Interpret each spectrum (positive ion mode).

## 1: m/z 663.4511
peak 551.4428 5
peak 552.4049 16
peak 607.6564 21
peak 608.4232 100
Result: Composition C42H64O4P+; not identified further. This scan alone may not settle the call. Elutes at 21.6 min.

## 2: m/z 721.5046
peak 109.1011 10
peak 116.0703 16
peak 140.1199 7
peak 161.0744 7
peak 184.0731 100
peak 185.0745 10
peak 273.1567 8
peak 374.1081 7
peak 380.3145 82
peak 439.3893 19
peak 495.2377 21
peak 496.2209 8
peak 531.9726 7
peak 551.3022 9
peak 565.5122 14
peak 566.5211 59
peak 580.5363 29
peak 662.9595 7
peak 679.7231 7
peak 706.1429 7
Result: By mass alone: 116.0703 C5H10NO2+, 109.1011 C8H13+. Elutes at 21.8 min.

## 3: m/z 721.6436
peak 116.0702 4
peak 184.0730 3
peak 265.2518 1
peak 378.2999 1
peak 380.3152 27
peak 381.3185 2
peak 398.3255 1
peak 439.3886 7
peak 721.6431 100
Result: Candidate ion formulas, none certain: C44H85N2O5+ (92% of fragment height). Assuming C44H85N2O5+: fragments: 439.3886 C26H51N2O3+, 398.3255 C23H44NO4+, 380.3152 C23H42NO3+, 265.2518 C18H33O+, 116.0702 C5H10NO2+. Elutes at 21.3 min.

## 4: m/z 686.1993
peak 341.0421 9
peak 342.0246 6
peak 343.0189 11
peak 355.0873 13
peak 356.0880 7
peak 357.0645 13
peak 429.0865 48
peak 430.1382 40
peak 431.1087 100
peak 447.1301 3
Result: Likely siloxane background ion. This scan alone may not settle the call. Elutes at 22.0 min.

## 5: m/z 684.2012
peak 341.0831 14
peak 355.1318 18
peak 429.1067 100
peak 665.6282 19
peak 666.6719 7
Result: Likely siloxane background ion. This scan alone may not settle the call. Elutes at 22.0 min.

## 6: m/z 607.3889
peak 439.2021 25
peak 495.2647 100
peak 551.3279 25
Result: C38H56O4P+; most likely C38H55O4P as [M+H]+. No structure assigned. Class: Organic phosphoric acids and derivatives. Elutes at 21.6 min.
Peaks: 439.2021 C26H32O4P+; 495.2647 C30H40O4P+; 551.3279 C34H48O4P+
Possible structures for C38H55O4P [M+H]+ (probability): 0.16 CC(C)(C)c1ccc(OP(=O)(Oc2ccc(C(C)(C)C)cc2C(C)(C)C)Oc2ccc(C(C)(C)C)cc2C(C)(C)C)cc1 (in silico); 0.04 (2-tert-butylphenyl) bis(2,4-ditert-butylphenyl) phosphate, CC(C)(C)c1ccc(OP(=O)(Oc2ccccc2C(C)(C)C)Oc2ccc(C(C)(C)C)cc2C(C)(C)C)c(C(C)(C)C)c1; 0.80 other

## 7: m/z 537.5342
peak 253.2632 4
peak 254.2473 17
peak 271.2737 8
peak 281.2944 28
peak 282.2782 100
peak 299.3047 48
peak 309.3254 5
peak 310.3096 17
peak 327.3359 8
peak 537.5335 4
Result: [M+H]+ of C34H68N2O2; a weak lead is N-[2-(hexadecanoylamino)ethyl]hexadecanamide, CCCCCCCCCCCCCCCC(=O)NCCNC(=O)CCCCCCCCCCCCCCC or something close to it. Class: Fatty Acyls. Elutes at 21.8 min.
Peaks: 253.2632 C16H33N2+; 254.2473 C16H32NO+; 271.2737 C16H35N2O+; 281.2944 C18H37N2+; 282.2782 C18H36NO+; 299.3047 C18H39N2O+; 309.3254 C20H41N2+; 310.3096 C20H40NO+; 327.3359 C20H43N2O+; 537.5335 C34H69N2O2+ (precursor)
Possible structures for C34H68N2O2 [M+H]+ (probability): 0.57 N-[2-(hexadecanoylamino)ethyl]hexadecanamide, CCCCCCCCCCCCCCCC(=O)NCCNC(=O)CCCCCCCCCCCCCCC; 0.04 CCCCCCCCCCCCCCCCCC(=O)NCCNC(=O)CCCCCCCCCCCCC (in silico); 0.39 other

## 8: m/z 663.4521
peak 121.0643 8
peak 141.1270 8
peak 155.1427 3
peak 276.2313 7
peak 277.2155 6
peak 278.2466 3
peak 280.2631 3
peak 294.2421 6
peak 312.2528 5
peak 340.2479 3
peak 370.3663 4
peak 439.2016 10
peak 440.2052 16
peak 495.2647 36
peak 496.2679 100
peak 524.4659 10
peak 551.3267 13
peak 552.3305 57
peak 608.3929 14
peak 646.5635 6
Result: Composition C42H64O4P+; not identified further. Some main peaks are unassigned, so the spectrum may be mixed. Elutes at 21.9 min.

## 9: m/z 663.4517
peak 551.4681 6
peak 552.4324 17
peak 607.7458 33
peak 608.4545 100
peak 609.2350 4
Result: Composition C42H64O4P+; not identified further. This scan alone may not settle the call. Some main peaks are unassigned, so the spectrum may be mixed. Elutes at 21.5 min.

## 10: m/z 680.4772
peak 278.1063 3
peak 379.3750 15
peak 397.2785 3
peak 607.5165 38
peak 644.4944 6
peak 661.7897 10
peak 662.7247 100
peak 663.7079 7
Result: Tentative composition C42H67NO4P+. Another ion of the same compound would help confirm this. Some main peaks are unassigned, so the spectrum may be mixed. Elutes at 21.5 min.

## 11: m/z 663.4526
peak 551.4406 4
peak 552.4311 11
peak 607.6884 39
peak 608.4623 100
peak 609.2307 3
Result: Tentative composition C42H64O4P+. This scan alone may not settle the call. Some main peaks are unassigned, so the spectrum may be mixed. Elutes at 21.3 min.

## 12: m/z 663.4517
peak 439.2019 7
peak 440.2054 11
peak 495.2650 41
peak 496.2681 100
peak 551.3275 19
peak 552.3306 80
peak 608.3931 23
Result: Composition C42H64O4P+; not identified further. Some main peaks are unassigned, so the spectrum may be mixed. Elutes at 21.5 min.

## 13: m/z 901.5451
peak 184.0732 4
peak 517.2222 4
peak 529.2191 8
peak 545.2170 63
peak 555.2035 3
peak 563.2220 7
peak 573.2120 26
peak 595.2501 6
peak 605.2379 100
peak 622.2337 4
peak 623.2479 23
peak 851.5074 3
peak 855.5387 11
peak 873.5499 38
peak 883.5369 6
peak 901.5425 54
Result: Tentative composition C55H73N4O7+. Elutes at 21.4 min.
Peaks: 529.2191 C32H33O7+; 545.2170 C33H29N4O4+; 573.2120 C34H29N4O5+; 605.2379 C35H33N4O6+; 623.2479 C35H35N4O7+; 855.5387 C54H71N4O5+; 873.5499 C54H73N4O6+; 883.5369 C55H71N4O6+; 901.5425 C55H73N4O7+ (precursor)
Possible structures for C55H72N4O7 [M+H]+ (probability): 0.43 C=Cc1c(C)c2cc3nc(c4c5[nH]c(cc6nc(cc1[nH]2)C(C=O)=C6CC)c(C)c5C(=O)C4(O)C(=O)OC)C(CCC(=O)OCC=C(C)CCCC(C)CCCC(C)CCCC(C)C)C3C; 0.57 other

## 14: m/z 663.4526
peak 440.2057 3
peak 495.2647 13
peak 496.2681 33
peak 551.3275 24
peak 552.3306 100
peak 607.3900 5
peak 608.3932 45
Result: C42H64O4P+; most likely C42H63O4P as [M+H]+. No structure assigned. Some main peaks are unassigned, so the spectrum may be mixed. Elutes at 21.3 min.

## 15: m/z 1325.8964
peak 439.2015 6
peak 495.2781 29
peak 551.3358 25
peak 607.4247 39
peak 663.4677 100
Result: Composition C84H127O8P2+; not identified further. Another ion of the same compound would help confirm this. Some main peaks are unassigned, so the spectrum may be mixed. Elutes at 21.5 min.

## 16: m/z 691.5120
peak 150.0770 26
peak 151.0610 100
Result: By mass alone: 151.0610 C6H7N4O+, 150.0770 C6H8N5+. Elutes at 21.7 min.

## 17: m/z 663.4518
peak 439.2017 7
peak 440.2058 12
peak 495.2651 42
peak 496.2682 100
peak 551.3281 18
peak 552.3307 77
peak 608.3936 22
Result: Composition C42H64O4P+; not identified further. Some main peaks are unassigned, so the spectrum may be mixed. Elutes at 21.8 min.

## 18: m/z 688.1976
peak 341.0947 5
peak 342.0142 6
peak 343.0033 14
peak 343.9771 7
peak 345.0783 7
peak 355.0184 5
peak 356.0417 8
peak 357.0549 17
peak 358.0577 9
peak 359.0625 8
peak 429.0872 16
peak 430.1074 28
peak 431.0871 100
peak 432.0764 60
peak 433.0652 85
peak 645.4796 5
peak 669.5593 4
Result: Candidate ion formulas, none certain: C29H39NO16P+ (92% of fragment height). Elutes at 22.0 min.

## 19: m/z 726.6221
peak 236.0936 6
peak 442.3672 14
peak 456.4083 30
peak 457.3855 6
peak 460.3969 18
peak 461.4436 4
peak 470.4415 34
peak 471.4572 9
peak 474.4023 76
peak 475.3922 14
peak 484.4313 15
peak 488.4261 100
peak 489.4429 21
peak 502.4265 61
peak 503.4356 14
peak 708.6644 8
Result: Composition C43H84NO7+; not identified further. This scan alone may not settle the call. Elutes at 22.0 min.

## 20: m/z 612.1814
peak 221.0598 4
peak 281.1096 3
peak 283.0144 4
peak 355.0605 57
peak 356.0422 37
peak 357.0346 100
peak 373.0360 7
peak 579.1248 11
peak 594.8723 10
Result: Likely siloxane background ion. This scan alone may not settle the call. Elutes at 21.1 min.

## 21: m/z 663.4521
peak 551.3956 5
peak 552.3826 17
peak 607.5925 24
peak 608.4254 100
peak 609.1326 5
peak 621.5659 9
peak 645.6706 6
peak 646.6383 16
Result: Composition C42H64O4P+; not identified further. This scan alone may not settle the call. Elutes at 21.9 min.

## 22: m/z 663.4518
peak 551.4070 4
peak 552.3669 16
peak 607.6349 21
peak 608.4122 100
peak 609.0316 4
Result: Likely Tris(2,4-di-tert-butylphenyl)phosphate, CC(C)(C)c1ccc(OP(=O)(Oc2ccc(C(C)(C)C)cc2C(C)(C)C)Oc2ccc(C(C)(C)C)cc2C(C)(C)C)c(C(C)(C)C)c1 (C42H63O4P, [M+H]+). This scan alone may not settle the call. Elutes at 21.8 min.
Possible structures for C42H63O4P [M+H]+ (probability): 0.78 Tris(2,4-di-tert-butylphenyl)phosphate, CC(C)(C)c1ccc(OP(=O)(Oc2ccc(C(C)(C)C)cc2C(C)(C)C)Oc2ccc(C(C)(C)C)cc2C(C)(C)C)c(C(C)(C)C)c1; 0.22 other

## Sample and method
Source given for the study: soil microbial community
Acquired on: LTQ Orbitrap Velos Pro
Method: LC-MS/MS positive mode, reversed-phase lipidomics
Material: arid grassland soil
Time: 20 min after wet-up
Treatment: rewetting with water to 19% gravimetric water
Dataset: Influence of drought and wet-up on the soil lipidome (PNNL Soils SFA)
